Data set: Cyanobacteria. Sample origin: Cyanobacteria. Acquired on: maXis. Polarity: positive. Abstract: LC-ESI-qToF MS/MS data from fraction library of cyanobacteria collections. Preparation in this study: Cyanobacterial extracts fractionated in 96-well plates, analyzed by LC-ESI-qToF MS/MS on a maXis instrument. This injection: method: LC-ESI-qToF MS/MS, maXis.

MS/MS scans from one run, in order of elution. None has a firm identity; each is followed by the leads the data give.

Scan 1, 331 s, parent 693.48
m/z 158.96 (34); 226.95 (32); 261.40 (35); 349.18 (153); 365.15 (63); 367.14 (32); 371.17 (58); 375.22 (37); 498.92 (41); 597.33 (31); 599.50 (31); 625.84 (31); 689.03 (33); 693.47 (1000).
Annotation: Best ion formula, uncertain: C36H67O12+. What was isolated is the M+2 isotope of that ion.

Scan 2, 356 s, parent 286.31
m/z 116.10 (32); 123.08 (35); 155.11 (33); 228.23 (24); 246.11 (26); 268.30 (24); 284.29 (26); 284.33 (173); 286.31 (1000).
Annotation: Best ion formula, uncertain: C18H40NO+. A better scan would help confirm this.

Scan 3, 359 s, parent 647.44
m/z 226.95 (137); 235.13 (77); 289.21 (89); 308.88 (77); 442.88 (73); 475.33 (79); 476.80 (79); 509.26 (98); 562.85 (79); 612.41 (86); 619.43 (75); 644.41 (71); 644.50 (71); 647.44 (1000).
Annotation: Composition C34H63O11+; not identified further. A better scan would help confirm this.

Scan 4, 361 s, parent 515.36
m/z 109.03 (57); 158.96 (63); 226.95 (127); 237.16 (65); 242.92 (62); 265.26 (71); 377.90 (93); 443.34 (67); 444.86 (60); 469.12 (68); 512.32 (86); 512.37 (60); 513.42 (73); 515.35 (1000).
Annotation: Best ion formula, uncertain: C28H51O8+. Another ion of the same compound would help confirm this.

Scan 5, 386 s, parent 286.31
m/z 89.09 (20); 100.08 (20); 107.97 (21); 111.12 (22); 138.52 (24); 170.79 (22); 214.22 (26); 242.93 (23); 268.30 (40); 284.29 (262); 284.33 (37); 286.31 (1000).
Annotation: Best ion formula, uncertain: C18H40NO+. A better scan would help confirm this.

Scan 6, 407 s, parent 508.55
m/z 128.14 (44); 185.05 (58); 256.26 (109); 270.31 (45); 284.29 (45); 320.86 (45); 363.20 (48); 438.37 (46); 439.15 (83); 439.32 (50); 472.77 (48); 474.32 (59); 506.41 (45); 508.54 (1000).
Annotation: Best ion formula, uncertain: C34H70NO+. This spectrum alone may not be enough to confirm it.

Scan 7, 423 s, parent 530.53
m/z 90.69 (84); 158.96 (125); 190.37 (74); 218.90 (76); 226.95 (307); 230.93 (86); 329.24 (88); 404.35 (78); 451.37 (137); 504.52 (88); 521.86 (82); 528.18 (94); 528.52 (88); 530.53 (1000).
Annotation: Best ion formula, uncertain: C34H69NNaO+. Another ion of the same compound would help confirm this.

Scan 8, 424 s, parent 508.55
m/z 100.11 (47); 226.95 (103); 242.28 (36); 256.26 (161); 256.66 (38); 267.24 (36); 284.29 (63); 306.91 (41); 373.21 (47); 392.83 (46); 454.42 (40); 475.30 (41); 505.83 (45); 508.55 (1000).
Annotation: Best ion formula, uncertain: C34H70NO+. A better scan would help confirm this.
